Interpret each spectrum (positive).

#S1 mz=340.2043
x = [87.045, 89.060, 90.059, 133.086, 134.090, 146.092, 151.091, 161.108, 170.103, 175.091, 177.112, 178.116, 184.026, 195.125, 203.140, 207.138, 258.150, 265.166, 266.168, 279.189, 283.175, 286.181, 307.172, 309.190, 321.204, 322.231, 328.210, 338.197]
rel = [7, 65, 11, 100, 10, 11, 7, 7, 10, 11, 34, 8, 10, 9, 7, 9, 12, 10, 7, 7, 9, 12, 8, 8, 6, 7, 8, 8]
Small ions: 89.060 C4H9O2+, 87.045 C4H7O2+. Often a marker: 89.060 (polyethylene glycol unit); isomers are possible. Retention time: 3.1 min.

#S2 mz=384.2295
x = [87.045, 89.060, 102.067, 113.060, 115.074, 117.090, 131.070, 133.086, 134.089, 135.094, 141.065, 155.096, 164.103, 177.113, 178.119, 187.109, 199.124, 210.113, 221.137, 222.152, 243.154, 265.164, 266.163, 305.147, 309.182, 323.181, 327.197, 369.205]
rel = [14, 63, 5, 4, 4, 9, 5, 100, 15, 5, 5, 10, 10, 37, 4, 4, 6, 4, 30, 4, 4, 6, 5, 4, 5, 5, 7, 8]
Small ions: 89.060 C4H9O2+, 87.045 C4H7O2+. Often a marker: 89.060 (polyethylene glycol unit); isomers are possible. Retention time: 3.2 min.

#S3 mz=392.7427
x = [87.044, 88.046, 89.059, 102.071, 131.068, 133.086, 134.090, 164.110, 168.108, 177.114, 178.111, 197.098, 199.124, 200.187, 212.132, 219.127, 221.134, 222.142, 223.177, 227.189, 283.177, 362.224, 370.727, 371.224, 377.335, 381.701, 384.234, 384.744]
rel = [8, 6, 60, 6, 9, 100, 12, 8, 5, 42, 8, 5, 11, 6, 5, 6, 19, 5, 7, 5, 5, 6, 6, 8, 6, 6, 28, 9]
Small ions: 89.059 C4H9O2+, 87.044 C4H7O2+. Often a marker: 89.059 (polyethylene glycol unit); isomers are possible. Retention time: 3.2 min.

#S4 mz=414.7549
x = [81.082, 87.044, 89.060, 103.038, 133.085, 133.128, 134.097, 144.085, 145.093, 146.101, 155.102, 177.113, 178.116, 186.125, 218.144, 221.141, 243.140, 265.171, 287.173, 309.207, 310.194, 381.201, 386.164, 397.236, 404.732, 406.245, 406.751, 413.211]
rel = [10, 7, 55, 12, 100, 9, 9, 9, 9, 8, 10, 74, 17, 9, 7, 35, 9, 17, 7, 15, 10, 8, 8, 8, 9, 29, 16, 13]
Small ions: 103.038 C4H7O3+, 89.060 C4H9O2+, 87.044 C4H7O2+. Often a marker: 89.060 (polyethylene glycol unit); isomers are possible. Retention time: 3.3 min.

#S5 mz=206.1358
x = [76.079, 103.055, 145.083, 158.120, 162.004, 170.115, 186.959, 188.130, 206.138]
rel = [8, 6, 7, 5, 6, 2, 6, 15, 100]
The ion is C9H20NO4+. This scan alone may not settle the call. Retention time: 3.3 min.

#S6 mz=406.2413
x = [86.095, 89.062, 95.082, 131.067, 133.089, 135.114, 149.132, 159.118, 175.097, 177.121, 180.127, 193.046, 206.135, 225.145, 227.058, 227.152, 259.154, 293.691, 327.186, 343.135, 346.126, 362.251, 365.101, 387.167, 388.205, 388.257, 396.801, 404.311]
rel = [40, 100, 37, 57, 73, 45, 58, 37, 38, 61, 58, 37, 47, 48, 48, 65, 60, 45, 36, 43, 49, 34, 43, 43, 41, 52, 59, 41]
Losses from the precursor: CO2 to 362.251. Small ions: 86.095 C5H12N+. Often a marker: 86.095 (leucine or isoleucine immonium); isomers are possible. Retention time: 3.3 min.

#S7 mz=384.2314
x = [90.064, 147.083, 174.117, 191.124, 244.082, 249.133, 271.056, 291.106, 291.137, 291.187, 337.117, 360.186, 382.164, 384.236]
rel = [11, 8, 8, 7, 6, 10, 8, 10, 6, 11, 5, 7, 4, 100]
Best ion formula, uncertain: C18H35NNaO6+. This ion alone may not settle the call. Retention time: 3.3 min.

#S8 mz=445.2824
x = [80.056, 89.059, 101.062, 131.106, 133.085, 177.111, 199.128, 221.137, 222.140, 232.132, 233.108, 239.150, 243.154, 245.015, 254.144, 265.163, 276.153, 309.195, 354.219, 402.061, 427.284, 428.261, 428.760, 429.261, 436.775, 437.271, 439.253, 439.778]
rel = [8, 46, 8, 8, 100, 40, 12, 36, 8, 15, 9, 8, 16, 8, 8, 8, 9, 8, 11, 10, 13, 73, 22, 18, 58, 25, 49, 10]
Losses from the precursor: C3H9NO2 to 354.219. Small ions: 89.059 C4H9O2+. Often a marker: 89.059 (polyethylene glycol unit); isomers are possible. Retention time: 3.3 min.

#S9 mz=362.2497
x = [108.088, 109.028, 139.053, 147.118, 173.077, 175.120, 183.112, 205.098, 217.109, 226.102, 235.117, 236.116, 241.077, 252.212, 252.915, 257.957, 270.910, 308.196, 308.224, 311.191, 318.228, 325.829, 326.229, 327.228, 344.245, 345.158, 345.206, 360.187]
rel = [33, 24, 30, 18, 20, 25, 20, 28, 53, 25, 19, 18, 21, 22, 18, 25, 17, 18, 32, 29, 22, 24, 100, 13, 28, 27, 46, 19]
Best ion formula, uncertain: C18H36NO6+. This scan alone may not settle the call. Retention time: 3.3 min.

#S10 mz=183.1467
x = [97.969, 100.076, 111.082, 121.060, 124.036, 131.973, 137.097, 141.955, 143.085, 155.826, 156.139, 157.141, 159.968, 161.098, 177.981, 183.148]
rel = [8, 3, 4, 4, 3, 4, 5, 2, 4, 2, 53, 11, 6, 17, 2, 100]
label = ["", "C5H10NO+", "C7H11O+", "", "", "", "C9H13O+", "", "", "", "C9H18NO+", "", "", "", "", "C10H19N2O+ precursor"]
Ion C10H19N2O+, likely [M+H]+ of C10H18N2O; structure open. This scan alone may not settle the call. (p = 0.82). Retention time: 3.4 min.

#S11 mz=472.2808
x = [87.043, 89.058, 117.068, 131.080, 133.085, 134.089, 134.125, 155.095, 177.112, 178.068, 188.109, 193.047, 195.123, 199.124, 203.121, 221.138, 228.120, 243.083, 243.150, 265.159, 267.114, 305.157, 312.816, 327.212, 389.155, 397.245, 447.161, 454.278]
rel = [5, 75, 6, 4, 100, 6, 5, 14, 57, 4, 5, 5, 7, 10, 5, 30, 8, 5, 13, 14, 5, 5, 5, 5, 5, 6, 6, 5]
label = ["C4H7O2+", "C4H9O2+", "", "", "C6H13O3+", "", "", "", "C8H17O4+", "", "", "C10H9O4+", "C8H19O5+", "", "", "C10H21O5+", "C11H18NO4+", "", "", "", "", "", "", "", "", "C18H37O9+", "", ""]
Best ion formula, uncertain: C20H42NO11+. This scan alone may not settle the call. (p = 0.73). Retention time: 3.4 min.

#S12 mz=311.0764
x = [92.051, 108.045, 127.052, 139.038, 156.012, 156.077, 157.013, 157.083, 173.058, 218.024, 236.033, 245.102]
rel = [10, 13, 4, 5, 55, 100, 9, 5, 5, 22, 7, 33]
label = ["C3H10NS+", "C6H6NO+", "C10H7+", "C7H7O3+", "C6H6NO2S+ from *S(=O)(=O)c1ccc(N)cc1", "C6H10N3O2+ from *Nc1cc(OC)nc(OC)n1", "", "", "", "C6H8N3O4S+ from *S(=O)(=O)Nc1cc(OC)nc(OC)n1", "", "C12H13N4O2+"]
Likely Sulfadimethoxine, COc1cc(NS(=O)(=O)c2ccc(N)cc2)nc(OC)n1 (C12H14N4O4S, [M+H]+). Class: Benzene and substituted derivatives. (p = 0.78). Retention time: 3.5 min.
Structure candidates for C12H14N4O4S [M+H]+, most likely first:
Sulfadimethoxine, COc1cc(NS(=O)(=O)c2ccc(N)cc2)nc(OC)n1 0.78
sulphamoprine, COc1cc(OC)nc(NS(=O)(=O)c2ccc(N)cc2)n1 0.09
Sulfadoxine, COc1ncnc(NS(=O)(=O)c2ccc(N)cc2)c1OC 0.05
not listed 0.08

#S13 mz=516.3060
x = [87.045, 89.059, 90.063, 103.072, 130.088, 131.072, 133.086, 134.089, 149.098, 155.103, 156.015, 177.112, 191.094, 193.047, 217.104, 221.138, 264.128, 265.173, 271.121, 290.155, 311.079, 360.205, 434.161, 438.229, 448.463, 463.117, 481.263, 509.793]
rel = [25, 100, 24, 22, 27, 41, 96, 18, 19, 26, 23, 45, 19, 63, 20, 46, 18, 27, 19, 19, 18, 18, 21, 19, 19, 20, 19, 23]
Small ions: 130.088 C6H12NO2+, 89.059 C4H9O2+, 87.045 C4H7O2+. Often a marker: 89.059 (polyethylene glycol unit); isomers are possible. Retention time: 3.5 min.

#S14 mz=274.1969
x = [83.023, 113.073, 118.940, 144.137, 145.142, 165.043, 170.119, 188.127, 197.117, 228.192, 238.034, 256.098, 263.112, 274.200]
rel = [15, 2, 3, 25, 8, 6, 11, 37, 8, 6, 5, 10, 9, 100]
Losses from the precursor: CH2O2 to 228.192. Retention time: 3.7 min.

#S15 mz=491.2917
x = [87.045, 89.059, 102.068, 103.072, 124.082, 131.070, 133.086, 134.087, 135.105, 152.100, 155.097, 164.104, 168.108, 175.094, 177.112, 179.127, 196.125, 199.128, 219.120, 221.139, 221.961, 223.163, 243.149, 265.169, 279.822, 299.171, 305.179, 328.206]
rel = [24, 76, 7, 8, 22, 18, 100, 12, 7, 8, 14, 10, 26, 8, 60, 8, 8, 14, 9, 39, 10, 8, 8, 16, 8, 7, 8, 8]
Small ions: 89.059 C4H9O2+, 87.045 C4H7O2+. Often a marker: 89.059 (polyethylene glycol unit); isomers are possible. Retention time: 3.8 min.

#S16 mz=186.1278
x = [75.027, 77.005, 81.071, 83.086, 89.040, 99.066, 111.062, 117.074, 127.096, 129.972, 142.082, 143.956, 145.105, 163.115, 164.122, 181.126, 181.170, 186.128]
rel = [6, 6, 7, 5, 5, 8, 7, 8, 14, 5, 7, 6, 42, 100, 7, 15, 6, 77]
Small ions: 83.086 C6H11+, 81.071 C6H9+. Retention time: 3.9 min.

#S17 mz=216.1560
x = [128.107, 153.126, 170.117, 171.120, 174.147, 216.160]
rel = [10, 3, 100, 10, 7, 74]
label = ["C7H14NO+", "", "C9H16NO2+", "", "C9H20NO2+", "C11H22NO3+ precursor"]
Best ion formula, uncertain: C11H22NO3+. (p = 0.81). Retention time: 3.9 min.
Structure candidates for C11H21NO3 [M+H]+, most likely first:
Ethyl 3-(N-butylacetamido)propionate, CCCCN(CCC(=O)OCC)C(C)=O 0.31
not listed 0.69

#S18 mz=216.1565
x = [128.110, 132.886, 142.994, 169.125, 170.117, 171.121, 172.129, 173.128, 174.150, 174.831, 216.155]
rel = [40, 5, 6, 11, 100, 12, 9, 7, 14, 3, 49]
label = ["", "", "", "", "C9H16NO2+", "", "", "", "C9H20NO2+", "", ""]
Likely Ethyl 3-(N-butylacetamido)propionate, CCCCN(CCC(=O)OCC)C(C)=O (C11H21NO3, [M+H]+). Class: Carboxylic acids and derivatives. This scan alone may not settle the call. (p = 0.79). Retention time: 4.0 min.
Structure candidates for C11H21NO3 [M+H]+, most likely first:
Ethyl 3-(N-butylacetamido)propionate, CCCCN(CCC(=O)OCC)C(C)=O 0.79
not listed 0.21

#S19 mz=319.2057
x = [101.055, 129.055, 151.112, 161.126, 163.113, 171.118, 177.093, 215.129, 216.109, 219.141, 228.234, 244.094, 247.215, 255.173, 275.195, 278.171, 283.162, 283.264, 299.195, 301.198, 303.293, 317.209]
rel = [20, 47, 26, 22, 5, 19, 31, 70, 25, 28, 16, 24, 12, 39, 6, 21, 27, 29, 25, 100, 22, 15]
No confident match or formula. Retention time: 4.1 min.

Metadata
Source: Homo sapiens
Instrument: maXis
Study design: Skin swab extracts from human subjects, including lesions, were analysed by LC-MS/MS for untargeted metabolomics. Swabs were arranged on two plates, with blanks, pooled QCs, saline and lotion controls.
Preparation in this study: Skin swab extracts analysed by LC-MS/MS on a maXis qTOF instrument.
Material: skin swab extract
Data set: skin swabs
Keywords: skin swabs, lesions
